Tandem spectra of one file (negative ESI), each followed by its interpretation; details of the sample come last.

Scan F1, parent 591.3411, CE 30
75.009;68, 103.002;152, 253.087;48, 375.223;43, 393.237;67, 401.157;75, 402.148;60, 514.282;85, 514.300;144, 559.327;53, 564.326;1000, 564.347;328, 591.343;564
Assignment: Small ions: 103.002 C3H3O4-, 75.009 C2H3O3-. The spectrum may be mixed. RT = 1.6 min

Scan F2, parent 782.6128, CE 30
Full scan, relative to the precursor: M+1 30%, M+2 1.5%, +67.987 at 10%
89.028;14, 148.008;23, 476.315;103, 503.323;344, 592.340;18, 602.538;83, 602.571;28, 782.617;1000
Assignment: Probably HexCer 39:2;O3, C45H85NO9, as [M-H]-. Estimated probability 0.73. RT = 1.6 min.
Annotated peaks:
503.323: C26H47O9-
602.538: C35H72NO6-
782.617: C45H84NO9- precursor

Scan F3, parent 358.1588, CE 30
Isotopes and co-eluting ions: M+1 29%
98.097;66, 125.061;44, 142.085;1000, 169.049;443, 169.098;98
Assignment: Small ions: 98.097 C6H12N-. Formula candidates: C15H24N3O7- (score 0.13, explains 95%). RT = 1.6 min

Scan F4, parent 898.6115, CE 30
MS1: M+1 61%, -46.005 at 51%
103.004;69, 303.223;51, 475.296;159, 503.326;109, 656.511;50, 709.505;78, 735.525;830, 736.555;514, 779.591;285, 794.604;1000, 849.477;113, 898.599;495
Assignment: Tentative composition C49H89NO11P-. Another ion of the same compound would help confirm this. Estimated probability 0.66. RT = 1.6 min.
Annotated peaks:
103.004: C3H3O4-
709.505: C37H74O10P-
779.591: C46H84O7P-
794.604: C46H85NO7P-

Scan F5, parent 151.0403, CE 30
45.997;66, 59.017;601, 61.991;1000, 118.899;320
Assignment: Composition C8H7O3-; not identified further. A better scan would help confirm this. Some main peaks are unassigned, so the spectrum may be mixed. RT = 1.6 min

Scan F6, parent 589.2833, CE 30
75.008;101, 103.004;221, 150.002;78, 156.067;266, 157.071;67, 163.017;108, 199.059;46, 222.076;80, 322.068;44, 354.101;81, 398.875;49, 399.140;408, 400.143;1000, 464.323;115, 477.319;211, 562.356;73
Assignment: Small ions: 103.004 C3H3O4-, 75.008 C2H3O3-. The spectrum may be mixed. RT = 1.6 min

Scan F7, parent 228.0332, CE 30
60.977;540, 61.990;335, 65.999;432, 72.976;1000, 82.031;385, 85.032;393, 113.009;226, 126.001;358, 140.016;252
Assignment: Tentative composition C9H10NO4S-. Estimated probability 0.51. RT = 1.6 min.
Annotated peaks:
65.999: C3NO-
72.976: C2HOS-
82.031: C4H4NO-
126.001: C5H4NOS-
140.016: C6H6NOS- (loss of C3H4O3)

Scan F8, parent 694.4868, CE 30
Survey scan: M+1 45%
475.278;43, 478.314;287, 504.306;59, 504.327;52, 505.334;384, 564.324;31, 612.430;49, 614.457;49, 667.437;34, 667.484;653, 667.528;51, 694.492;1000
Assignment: Formula candidates: C39H68NO9- (score 0.46, explains 80%). RT = 1.6 min

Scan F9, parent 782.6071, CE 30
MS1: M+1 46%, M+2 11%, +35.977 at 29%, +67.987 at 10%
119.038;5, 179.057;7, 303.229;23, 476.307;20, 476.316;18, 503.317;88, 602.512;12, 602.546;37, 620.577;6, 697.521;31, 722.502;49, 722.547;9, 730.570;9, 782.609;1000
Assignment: C45H84NO9-; most likely C45H85NO9 as [M-H]-. No structure assigned. A better scan would help confirm this. Estimated probability 0.91. RT = 1.6 min.
Annotated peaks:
179.057: C6H11O6-
303.229: C20H31O2-
503.317: C26H47O9-
602.512: C38H68NO4-
602.546: C39H72NO3-
620.577: C43H74NO-
697.521: C40H73O9- (loss of C5H11N)
730.570: C44H76NO7- (loss of CH8O2)
782.609: C45H84NO9- precursor

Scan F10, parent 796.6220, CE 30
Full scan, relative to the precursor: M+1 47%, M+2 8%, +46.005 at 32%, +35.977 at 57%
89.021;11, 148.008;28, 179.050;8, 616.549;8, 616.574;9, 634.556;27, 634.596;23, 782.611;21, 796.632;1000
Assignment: Tentative composition C46H86NO9-. A better scan would help confirm this. Estimated probability 0.79. RT = 1.6 min.
Annotated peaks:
179.050: C13H7O-
616.574: C40H74NO3-
634.596: C44H76NO-
782.611: C45H84NO9- (loss of CH2)
796.632: C46H86NO9- precursor

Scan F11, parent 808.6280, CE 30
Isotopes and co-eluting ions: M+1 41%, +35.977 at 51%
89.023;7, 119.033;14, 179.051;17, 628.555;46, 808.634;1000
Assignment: C47H86NO9-; most likely C47H87NO9 as [M-H]-. No structure assigned. Estimated probability 0.82. RT = 1.6 min.
Annotated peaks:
89.023: C3H5O3-
179.051: C13H7O-
628.555: C37H74NO6-
808.634: C47H86NO9- precursor

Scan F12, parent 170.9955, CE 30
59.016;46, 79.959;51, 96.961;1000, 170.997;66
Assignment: Tentative composition C3H7O6S-. Estimated probability 0.82. The spectrum may be mixed. RT = 1.6 min.
Annotated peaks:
96.961: HO4S- (loss of C3H6O2)
170.997: C3H7O6S- precursor

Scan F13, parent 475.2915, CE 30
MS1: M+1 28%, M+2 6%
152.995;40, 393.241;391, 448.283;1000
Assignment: Losses from the precursor: HCN to 448.283. Formula candidates: C25H39N4O5- (score 0.18, explains 92%). RT = 1.6 min

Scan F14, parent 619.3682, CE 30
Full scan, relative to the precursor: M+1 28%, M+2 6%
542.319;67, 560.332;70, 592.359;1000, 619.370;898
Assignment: Losses from the precursor: HCN to 592.359. Formula candidates: C32H51N4O8- (score 0.08, explains 93%). RT = 1.6 min

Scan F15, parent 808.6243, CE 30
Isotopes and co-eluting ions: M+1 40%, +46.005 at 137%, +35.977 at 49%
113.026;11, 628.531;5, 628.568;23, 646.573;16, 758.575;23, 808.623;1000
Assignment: Probably HexCer 41:3;O3, C47H87NO9, as [M-H]-. Estimated probability 0.82. RT = 1.7 min.
Annotated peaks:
628.531: C40H70NO4-
628.568: C41H74NO3-
646.573: C41H76NO4-
808.623: C47H86NO9- precursor

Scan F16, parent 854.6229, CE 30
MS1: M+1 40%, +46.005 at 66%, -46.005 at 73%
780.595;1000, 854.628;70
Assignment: Tentative composition C48H89NO9P-. A better scan would help confirm this. RT = 1.7 min

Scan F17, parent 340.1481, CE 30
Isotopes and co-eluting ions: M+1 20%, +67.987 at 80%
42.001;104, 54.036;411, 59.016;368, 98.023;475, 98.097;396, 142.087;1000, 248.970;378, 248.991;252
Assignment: Tentative composition C17H23O7-. The selected precursor is its M+1 isotope peak. RT = 1.7 min

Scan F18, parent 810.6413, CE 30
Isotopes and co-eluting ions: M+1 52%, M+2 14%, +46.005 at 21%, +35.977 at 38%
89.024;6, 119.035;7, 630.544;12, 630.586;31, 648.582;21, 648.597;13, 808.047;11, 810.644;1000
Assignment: Tentative composition C47H88NO9-. Estimated probability 0.63. RT = 1.7 min.
Annotated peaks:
89.024: C3H5O3-
119.035: C4H7O4-
630.544: C40H72NO4-
630.586: C41H76NO3-
648.582: C37H78NO7-
648.597: C41H78NO4-
810.644: C47H88NO9- precursor

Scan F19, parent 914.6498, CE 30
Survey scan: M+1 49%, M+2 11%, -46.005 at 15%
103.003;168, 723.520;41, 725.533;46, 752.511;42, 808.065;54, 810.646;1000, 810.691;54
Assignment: Tentative composition C50H93NO11P-. Another ion of the same compound would help confirm this. RT = 1.7 min

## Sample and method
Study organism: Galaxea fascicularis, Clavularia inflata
Instrument: ABI Sciex 6600 TripleTOF
Treatment: control (27 °C)
Method: HILIC, negative mode
Material: whole coral holobiont
Time: 72 h
Data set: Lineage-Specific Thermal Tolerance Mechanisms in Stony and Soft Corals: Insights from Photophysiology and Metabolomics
